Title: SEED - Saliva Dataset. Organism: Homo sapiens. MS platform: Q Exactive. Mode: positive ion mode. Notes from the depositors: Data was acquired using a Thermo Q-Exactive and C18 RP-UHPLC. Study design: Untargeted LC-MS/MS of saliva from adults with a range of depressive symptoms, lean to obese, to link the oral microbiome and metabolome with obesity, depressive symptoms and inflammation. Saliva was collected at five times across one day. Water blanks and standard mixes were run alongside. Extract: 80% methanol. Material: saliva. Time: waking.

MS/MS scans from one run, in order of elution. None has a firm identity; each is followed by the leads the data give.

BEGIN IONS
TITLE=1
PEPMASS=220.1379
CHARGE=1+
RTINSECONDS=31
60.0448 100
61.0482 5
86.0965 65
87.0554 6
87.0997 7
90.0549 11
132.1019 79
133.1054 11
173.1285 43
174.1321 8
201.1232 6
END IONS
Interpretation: [M+H]+ of C9H18N2O4; a weak lead is Serylleucine, CC(C)CC(NC(=O)C(N)CO)C(=O)O or something close to it. The selected precursor is its M+1 isotope peak.

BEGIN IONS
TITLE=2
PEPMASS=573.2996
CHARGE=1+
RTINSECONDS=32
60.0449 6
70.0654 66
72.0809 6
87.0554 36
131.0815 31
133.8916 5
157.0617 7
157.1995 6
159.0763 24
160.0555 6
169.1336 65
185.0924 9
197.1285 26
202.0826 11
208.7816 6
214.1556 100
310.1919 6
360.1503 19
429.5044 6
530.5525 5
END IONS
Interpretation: By mass alone: 159.0763 C6H11N2O3+, 131.0815 C5H11N2O2+, 87.0554 C3H7N2O+, 72.0809 C4H10N+, 70.0654 C4H8N+, 60.0449 C2H6NO+.

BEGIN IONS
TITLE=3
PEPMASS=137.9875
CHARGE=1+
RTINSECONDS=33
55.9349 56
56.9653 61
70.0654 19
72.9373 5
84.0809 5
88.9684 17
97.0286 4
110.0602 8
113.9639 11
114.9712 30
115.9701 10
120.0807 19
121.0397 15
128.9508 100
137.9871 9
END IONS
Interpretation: Likely inorganic or metal-containing ion.

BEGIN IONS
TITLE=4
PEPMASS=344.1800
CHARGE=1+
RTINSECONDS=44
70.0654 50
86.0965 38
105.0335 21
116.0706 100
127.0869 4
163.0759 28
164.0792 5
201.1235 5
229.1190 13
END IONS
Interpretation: [M+H]+ of C15H25N3O6; a weak lead is Asp-Ile-Pro, CCC(C)C(NC(=O)C(N)CC(=O)O)C(=O)N1CCCC1C(=O)O or something close to it. Likely class: Carboxylic acids and derivatives.
Chance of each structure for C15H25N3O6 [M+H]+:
  Asp-Ile-Pro, CCC(C)C(NC(=O)C(N)CC(=O)O)C(=O)N1CCCC1C(=O)O (0.54)
  Asp-Leu-Pro, CC(C)CC(NC(=O)C(N)CC(=O)O)C(=O)N1CCCC1C(=O)O (0.05)
  something else (0.41)
Peaks:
  70.0654 C4H8N+
  86.0965 C5H12N+
  105.0335 C7H5O+
  116.0706 C5H10NO2+
  127.0869 C6H11N2O+
  163.0759 C10H11O2+
  201.1235 C9H17N2O3+
  229.1190 C10H17N2O4+

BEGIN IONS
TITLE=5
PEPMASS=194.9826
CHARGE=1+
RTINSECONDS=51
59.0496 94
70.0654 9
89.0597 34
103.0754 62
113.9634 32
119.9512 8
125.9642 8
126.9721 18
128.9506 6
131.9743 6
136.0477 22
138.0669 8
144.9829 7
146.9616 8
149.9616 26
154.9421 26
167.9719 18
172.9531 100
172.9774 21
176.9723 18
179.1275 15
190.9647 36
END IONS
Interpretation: Neutral losses: H2O to 176.9723, HCN to 167.9719, CH3NO to 149.9616.

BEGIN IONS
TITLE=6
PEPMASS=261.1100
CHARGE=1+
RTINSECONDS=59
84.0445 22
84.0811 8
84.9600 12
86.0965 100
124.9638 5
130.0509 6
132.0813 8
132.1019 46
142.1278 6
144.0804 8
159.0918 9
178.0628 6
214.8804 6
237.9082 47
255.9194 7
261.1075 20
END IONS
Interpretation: By mass alone: 159.0918 C10H11N2+, 144.0804 C10H10N+, 132.0813 C9H10N+, 86.0965 C5H12N+, 84.0811 C5H10N+, 84.0445 C4H6NO+.

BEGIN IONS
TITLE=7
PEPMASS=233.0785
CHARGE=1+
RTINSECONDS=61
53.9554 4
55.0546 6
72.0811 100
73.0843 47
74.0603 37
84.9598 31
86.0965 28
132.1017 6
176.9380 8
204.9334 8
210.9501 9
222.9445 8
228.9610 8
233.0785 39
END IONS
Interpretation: By mass alone: 86.0965 C5H12N+, 74.0603 C3H8NO+, 72.0811 C4H10N+, 55.0546 C4H7+.

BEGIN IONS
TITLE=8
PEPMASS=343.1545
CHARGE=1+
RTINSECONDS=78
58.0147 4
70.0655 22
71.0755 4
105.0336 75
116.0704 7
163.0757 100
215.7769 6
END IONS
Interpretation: By mass alone: 116.0704 C5H10NO2+, 70.0655 C4H8N+.

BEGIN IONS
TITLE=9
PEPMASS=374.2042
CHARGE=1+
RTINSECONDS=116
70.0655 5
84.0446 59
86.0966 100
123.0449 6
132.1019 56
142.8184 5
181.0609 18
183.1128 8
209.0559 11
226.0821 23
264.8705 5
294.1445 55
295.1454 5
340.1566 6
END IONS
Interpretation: Best ion formula, uncertain: C15H28N5O6+.
Chance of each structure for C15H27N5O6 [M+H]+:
  Gln-Asn-Ile, CCC(C)C(NC(=O)C(CC(N)=O)NC(=O)C(N)CCC(N)=O)C(=O)O (0.09)
  Gln-Ile-Asn, CCC(C)C(NC(=O)C(N)CCC(N)=O)C(=O)NC(CC(N)=O)C(=O)O (0.07)
  something else (0.84)
Peaks:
  70.0655 C4H8N+
  84.0446 C4H6NO+
  86.0966 C5H12N+
  123.0449 C7H7O2+
  132.1019 C6H14NO2+
  181.0609 C8H9N2O3+
  183.1128 C9H15N2O2+
  226.0821 C9H12N3O4+
  294.1445 C14H20N3O4+ (CH8N2O2 lost)

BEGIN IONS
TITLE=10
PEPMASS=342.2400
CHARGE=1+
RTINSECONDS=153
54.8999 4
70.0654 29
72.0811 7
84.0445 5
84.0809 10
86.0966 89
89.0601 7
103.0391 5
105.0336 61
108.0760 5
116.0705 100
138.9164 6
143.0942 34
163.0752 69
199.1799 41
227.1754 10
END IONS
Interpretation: [M+H]+ of C17H31N3O4; a weak lead is Ile-Ile-Pro, CCC(C)C(N)C(=O)NC(C(=O)N1CCCC1C(=O)O)C(C)CC or something close to it.
Chance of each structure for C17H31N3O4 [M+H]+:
  Ile-Ile-Pro, CCC(C)C(N)C(=O)NC(C(=O)N1CCCC1C(=O)O)C(C)CC (0.06)
  Ile-Leu-Pro, CCC(C)C(N)C(=O)NC(CC(C)C)C(=O)N1CCCC1C(=O)O (0.04)
  something else (0.90)
Peaks:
  70.0654 C4H8N+
  72.0811 C4H10N+
  84.0445 C4H6NO+
  84.0809 C5H10N+
  86.0966 C5H12N+
  103.0391 C4H7O3+
  105.0336 C7H5O+
  116.0705 C5H10NO2+
  163.0752 C10H11O2+
  199.1799 C11H23N2O+
  227.1754 C12H23N2O2+

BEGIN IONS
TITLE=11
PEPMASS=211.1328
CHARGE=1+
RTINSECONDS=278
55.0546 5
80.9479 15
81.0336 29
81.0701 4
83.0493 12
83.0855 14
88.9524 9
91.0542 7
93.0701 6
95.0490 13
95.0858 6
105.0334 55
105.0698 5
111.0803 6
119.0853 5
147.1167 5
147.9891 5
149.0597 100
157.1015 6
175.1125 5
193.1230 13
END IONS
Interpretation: C12H19O3+; most likely C12H18O3 as [M+H]+. No structure assigned.
Chance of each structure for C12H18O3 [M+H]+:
  2-furan-octanoic acid, O=C(O)CCCCCCCc1ccco1 (0.11)
  something else (0.89)
Peaks:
  55.0546 C4H7+
  81.0336 C5H5O+
  81.0701 C6H9+
  83.0493 C5H7O+
  83.0855 C6H11+
  91.0542 C7H7+
  93.0701 C7H9+
  95.0490 C6H7O+
  95.0858 C7H11+
  105.0334 C7H5O+
  105.0698 C8H9+
  111.0803 C7H11O+
  119.0853 C9H11+ (C3H8O3 lost)
  147.1167 C11H15+ (CH2O2 + H2O lost)
  149.0597 C9H9O2+ (C3H10O lost)
  157.1015 C12H13+ (3 H2O lost)
  175.1125 C12H15O+ (2 H2O lost)
  193.1230 C12H17O2+ (H2O lost)

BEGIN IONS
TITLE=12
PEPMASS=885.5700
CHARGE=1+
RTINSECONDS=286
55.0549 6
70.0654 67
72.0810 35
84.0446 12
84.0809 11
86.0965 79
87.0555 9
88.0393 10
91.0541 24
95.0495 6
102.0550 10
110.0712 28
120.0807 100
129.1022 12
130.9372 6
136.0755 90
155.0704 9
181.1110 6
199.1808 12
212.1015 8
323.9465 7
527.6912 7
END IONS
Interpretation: By mass alone: 120.0807 C8H10N+, 102.0550 C4H8NO2+, 95.0495 C6H7O+, 91.0541 C7H7+, 88.0393 C3H6NO2+, 87.0555 C3H7N2O+, 86.0965 C5H12N+, 84.0809 C5H10N+, 84.0446 C4H6NO+, 72.0810 C4H10N+, 70.0654 C4H8N+, 55.0549 C4H7+.

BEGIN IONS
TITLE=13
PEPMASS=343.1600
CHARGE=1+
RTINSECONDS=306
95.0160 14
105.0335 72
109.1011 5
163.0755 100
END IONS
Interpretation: By mass alone: 109.1011 C8H13+. Formula candidates: C14H31O5S2+ (score 0.08, explains 100%).

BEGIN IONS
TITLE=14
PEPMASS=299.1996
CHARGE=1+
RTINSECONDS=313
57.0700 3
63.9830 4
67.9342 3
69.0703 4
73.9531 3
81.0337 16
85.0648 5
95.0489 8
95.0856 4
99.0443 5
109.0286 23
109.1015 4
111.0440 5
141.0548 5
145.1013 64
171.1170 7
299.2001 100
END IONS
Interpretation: Best ion formula, uncertain: C20H27O2+.
Peaks:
  57.0700 C4H9+
  69.0703 C5H9+
  81.0337 C5H5O+
  85.0648 C5H9O+
  95.0489 C6H7O+
  95.0856 C7H11+
  99.0443 C5H7O2+
  109.0286 C6H5O2+
  109.1015 C8H13+
  111.0440 C6H7O2+
  145.1013 C11H13+
  171.1170 C13H15+
  299.2001 precursor

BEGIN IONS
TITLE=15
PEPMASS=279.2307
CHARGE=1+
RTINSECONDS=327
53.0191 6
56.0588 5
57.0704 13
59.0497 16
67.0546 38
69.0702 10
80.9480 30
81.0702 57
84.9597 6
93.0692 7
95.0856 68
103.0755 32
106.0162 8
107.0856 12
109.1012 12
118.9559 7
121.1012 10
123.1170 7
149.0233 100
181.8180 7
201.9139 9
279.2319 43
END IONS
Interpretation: Ion formula C18H31O2+; adduct and structure open. Likely class: Fatty Acyls.
Peaks:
  57.0704 C4H9+
  59.0497 C3H7O+
  67.0546 C5H7+
  69.0702 C5H9+
  81.0702 C6H9+
  93.0692 C7H9+
  95.0856 C7H11+
  103.0755 C5H11O2+
  107.0856 C8H11+
  109.1012 C8H13+
  121.1012 C9H13+
  123.1170 C9H15+
  279.2319 precursor

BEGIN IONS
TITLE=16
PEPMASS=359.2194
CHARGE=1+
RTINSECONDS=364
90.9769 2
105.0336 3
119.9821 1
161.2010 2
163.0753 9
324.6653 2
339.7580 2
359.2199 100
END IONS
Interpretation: Best ion formula, uncertain: C20H32NaO4+.
Peaks:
  105.0336 C7H5O+
  119.9821 C4HNaO3+•
  163.0753 C10H11O2+
  359.2199 precursor

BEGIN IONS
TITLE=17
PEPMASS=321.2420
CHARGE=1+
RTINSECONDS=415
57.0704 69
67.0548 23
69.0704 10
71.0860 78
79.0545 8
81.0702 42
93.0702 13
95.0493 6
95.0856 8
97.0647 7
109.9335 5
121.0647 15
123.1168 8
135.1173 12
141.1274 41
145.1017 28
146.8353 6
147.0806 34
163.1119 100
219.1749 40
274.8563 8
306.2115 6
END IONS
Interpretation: Best ion formula, uncertain: C20H33O3+. This scan alone may not settle the call.
Peaks:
  57.0704 C4H9+
  67.0548 C5H7+
  69.0704 C5H9+
  71.0860 C5H11+
  79.0545 C6H7+
  81.0702 C6H9+
  93.0702 C7H9+
  95.0493 C6H7O+
  95.0856 C7H11+
  97.0647 C6H9O+
  121.0647 C8H9O+
  123.1168 C9H15+
  135.1173 C10H15+
  141.1274 C9H17O+
  145.1017 C11H13+
  147.0806 C10H11O+
  163.1119 C11H15O+
  219.1749 C15H23O+

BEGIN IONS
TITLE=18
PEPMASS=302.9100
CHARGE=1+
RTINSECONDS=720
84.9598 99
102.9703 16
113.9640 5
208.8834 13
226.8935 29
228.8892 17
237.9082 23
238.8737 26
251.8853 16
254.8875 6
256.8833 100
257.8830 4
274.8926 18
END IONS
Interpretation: Likely inorganic or metal-containing ion.
